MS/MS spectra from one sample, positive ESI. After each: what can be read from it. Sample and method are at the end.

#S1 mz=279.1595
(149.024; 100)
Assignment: C16H23O4+; most likely C16H22O4 as [M+H]+. No structure assigned. (p = 0.79). Retention time: 1597 s.
Candidates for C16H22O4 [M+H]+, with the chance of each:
  Dibutyl phthalate, CCCCOC(=O)c1ccccc1C(=O)OCCCC, p=0.30
  Diisobutyl phthalate, CC(C)COC(=O)c1ccccc1C(=O)OCC(C)C, p=0.05
  Octyl hydrogen phthalate, CCCCCCCCOC(=O)c1ccccc1C(=O)O, p=0.05
  not listed, p=0.60
Peaks:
  149.024 C8H5O3+

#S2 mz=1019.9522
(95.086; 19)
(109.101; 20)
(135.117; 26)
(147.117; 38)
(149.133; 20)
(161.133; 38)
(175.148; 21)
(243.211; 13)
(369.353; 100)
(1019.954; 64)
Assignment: Fragments with one fitting formula: 161.133 C12H17+, 149.133 C11H17+, 147.117 C11H15+, 135.117 C10H15+, 109.101 C8H13+, 95.086 C7H11+. No formula scored well. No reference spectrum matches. Retention time: 1740 s.

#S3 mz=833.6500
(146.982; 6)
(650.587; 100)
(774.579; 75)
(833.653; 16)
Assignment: Probably SM 42:3;O2, C47H91N2O6P, as [M+Na]+. (p = 0.86). Retention time: 1330 s.
Peaks:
  146.982 C2H5NaO4P+
  774.579 C44H82NNaO6P+
  833.653 C47H91N2NaO6P+ precursor

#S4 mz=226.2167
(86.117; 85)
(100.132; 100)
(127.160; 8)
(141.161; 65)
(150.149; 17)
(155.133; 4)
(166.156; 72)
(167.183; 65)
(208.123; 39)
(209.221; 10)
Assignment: Ion formula probably C14H28NO+. A better scan would help confirm this. Some main peaks are unassigned, so the spectrum may be mixed. Retention time: 1371 s.

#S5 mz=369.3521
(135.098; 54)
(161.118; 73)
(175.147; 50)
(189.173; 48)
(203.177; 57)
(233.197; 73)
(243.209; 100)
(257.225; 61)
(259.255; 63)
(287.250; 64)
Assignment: Composition C27H45+; not identified further. A better scan would help confirm this. Some main peaks are unassigned, so the spectrum may be mixed. Retention time: 1793 s.

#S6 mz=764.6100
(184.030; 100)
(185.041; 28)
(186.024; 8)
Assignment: Ion formula probably C42H85NO8P+. The selected precursor is its M+2 isotope peak. Retention time: 1307 s.

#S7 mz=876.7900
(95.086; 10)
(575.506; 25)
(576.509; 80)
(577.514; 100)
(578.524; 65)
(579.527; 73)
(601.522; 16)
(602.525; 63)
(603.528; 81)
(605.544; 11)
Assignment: Fragments with one fitting formula: 95.086 C7H11+. No formula scored well. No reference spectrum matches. Retention time: 1656 s.

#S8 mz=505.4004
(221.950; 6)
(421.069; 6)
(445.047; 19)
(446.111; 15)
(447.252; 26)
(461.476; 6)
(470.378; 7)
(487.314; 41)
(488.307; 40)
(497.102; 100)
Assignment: Ion formula probably C30H53N2O4+. A better scan would help confirm this. Retention time: 1709 s.

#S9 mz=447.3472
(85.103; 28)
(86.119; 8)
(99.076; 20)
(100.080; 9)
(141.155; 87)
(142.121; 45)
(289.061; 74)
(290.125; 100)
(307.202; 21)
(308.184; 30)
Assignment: Ion formula probably C28H47O4+. A better scan would help confirm this. Some main peaks are unassigned, so the spectrum may be mixed. Retention time: 1686 s.

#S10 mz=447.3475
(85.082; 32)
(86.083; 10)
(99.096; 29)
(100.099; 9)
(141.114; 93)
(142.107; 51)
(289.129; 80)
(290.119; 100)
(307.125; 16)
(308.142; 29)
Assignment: Ion formula probably C28H47O4+. A better scan would help confirm this. Some main peaks are unassigned, so the spectrum may be mixed. Retention time: 1905 s.

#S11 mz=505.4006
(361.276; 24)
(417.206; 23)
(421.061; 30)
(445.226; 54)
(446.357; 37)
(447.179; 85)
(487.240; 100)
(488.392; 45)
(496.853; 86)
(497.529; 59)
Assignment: Ion formula probably C30H53N2O4+. A better scan would help confirm this. Retention time: 1899 s.

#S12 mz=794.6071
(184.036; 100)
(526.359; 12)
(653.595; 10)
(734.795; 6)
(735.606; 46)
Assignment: Ion formula probably C46H85NO7P+. A better scan would help confirm this. Retention time: 1283 s.

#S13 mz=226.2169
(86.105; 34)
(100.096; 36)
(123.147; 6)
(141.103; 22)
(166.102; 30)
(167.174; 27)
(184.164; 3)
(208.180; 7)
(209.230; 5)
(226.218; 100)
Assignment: Ion formula probably C14H28NO+. A better scan would help confirm this. Some main peaks are unassigned, so the spectrum may be mixed. Retention time: 1590 s.

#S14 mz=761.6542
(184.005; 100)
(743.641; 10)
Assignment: Ion formula probably C43H90N2O6P+. Some main peaks are unassigned, so the spectrum may be mixed. Retention time: 1345 s.

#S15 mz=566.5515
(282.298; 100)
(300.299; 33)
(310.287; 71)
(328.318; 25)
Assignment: Ion formula probably C36H72NO3+. Some main peaks are unassigned, so the spectrum may be mixed. Retention time: 1398 s.

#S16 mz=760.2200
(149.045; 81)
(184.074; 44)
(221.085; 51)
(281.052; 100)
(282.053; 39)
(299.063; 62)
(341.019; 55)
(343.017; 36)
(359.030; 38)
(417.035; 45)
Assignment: Fragments with one fitting formula: 149.045 C5H9O5+. No formula scored well. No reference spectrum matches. Retention time: 1359 s.

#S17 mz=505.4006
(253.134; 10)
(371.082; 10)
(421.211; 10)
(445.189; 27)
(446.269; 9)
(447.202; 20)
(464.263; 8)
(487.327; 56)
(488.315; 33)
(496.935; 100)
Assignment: Ion formula probably C30H53N2O4+. A better scan would help confirm this. Retention time: 1489 s.

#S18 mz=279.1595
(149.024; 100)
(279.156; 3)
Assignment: C16H23O4+; most likely C16H22O4 as [M+H]+. No structure assigned. (p = 0.79). Retention time: 1568 s.
Candidates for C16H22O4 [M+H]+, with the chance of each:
  Dibutyl phthalate, CCCCOC(=O)c1ccccc1C(=O)OCCCC, p=0.30
  Diisobutyl phthalate, CC(C)COC(=O)c1ccccc1C(=O)OCC(C)C, p=0.07
  Octyl hydrogen phthalate, CCCCCCCCOC(=O)c1ccccc1C(=O)O, p=0.07
  not listed, p=0.56
Peaks:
  149.024 C8H5O3+
  279.156 C16H23O4+ precursor

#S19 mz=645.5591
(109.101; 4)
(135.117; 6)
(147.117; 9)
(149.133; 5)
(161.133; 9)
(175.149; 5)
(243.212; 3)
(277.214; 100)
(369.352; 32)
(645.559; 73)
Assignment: Tentatively the lipid CE 16:1 (C43H74O2, [M+Na]+). (p = 0.62). Retention time: 1694 s.
Peaks:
  109.101 C8H13+
  135.117 C10H15+
  147.117 C11H15+
  149.133 C11H17+
  161.133 C12H17+
  175.149 C13H19+
  277.214 C16H30NaO2+
  369.352 C27H45+
  645.559 C43H74NaO2+ precursor

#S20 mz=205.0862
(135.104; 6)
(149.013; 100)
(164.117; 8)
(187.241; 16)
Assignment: Ion formula probably C12H13O3+. A better scan would help confirm this. Some main peaks are unassigned, so the spectrum may be mixed. Retention time: 1633 s.

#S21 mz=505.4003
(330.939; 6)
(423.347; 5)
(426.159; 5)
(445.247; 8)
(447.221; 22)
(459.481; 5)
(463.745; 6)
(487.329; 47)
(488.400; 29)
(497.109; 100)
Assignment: Ion formula probably C30H53N2O4+. A better scan would help confirm this. Retention time: 1279 s.

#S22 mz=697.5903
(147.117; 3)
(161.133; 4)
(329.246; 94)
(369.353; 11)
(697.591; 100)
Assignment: C47H78NaO2+; most likely C47H78O2 as [M+Na]+. No structure assigned. Likely class: Steroids and steroid derivatives. (p = 0.95). Retention time: 1705 s.
Peaks:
  161.133 C12H17+
  329.246 C20H34NaO2+
  369.353 C27H45+
  697.591 C47H78NaO2+ precursor

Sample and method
MS platform: LTQ Velos ETD
Study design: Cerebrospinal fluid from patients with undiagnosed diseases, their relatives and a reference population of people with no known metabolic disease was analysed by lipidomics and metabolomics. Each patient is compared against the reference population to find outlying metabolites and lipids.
Method: LC-MS/MS lipidomics, positive mode
Run type: pooled QC
Data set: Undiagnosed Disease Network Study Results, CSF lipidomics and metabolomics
